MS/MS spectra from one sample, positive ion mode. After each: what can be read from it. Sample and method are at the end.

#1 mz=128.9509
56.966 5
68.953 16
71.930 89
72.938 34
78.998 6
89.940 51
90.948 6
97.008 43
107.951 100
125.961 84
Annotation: Reads as inorganic or metal-containing ion. tR 2.4 min.

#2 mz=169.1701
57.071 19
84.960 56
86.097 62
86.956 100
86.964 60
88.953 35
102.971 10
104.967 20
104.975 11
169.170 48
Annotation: By mass alone: 86.097 C5H12N+, 57.071 C4H9+. Often a marker: 86.097 (leucine or isoleucine immonium); isomers are possible. tR 3.9 min.

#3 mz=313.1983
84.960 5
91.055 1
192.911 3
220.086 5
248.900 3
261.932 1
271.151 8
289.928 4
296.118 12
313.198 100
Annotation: Neutral losses: C3H6 to 271.151. By mass alone: 91.055 C7H7+. tR 4.5 min.

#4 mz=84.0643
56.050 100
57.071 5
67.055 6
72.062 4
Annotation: Not annotated. tR 5.2 min.

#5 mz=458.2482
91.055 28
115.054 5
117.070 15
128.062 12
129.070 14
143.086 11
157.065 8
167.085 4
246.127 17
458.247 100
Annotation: Ranked ion formulas (unconfirmed): C33H32NO+ (score 0.35, explains 100%). By mass alone: 143.086 C11H11+, 129.070 C10H9+, 117.070 C9H9+, 115.054 C9H7+, 91.055 C7H7+. Often a marker: 91.055 (benzyl or tropylium); isomers are possible. tR 5.9 min.

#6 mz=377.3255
57.071 29 C4H9+
71.086 28 C5H11+
85.101 9 C6H13+
89.060 100
97.102 5 C7H13+
133.086 31
195.123 54 C8H19O5+
277.281 5
292.730 5
297.124 6
Annotation: [M+H]+ of C21H44O5; a weak lead is 2-[2-[2-(2-tridecoxyethoxy)ethoxy]ethoxy]ethanol, CCCCCCCCCCCCCOCCOCCOCCOCCO or something close to it. Class: Organooxygen compounds. tR 7.5 min.
Structure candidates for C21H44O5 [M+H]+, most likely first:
- 58% 2-[2-[2-(2-tridecoxyethoxy)ethoxy]ethoxy]ethanol, CCCCCCCCCCCCCOCCOCCOCCOCCO
- 42% other

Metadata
MS platform: Q Exactive Plus
Preparation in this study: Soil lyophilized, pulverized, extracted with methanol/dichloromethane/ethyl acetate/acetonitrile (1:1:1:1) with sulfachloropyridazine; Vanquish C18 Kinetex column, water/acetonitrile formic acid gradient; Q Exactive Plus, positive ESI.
Run details: method: C18 reverse phase, positive mode, Q Exactive Plus; state: OK; extract: methanol/dichloromethane/ethyl acetate/acetonitrile 1:1:1:1; setting: city: Binger; material: backyard soil
Study: Universtiy of Oklahoma USA soils 2019
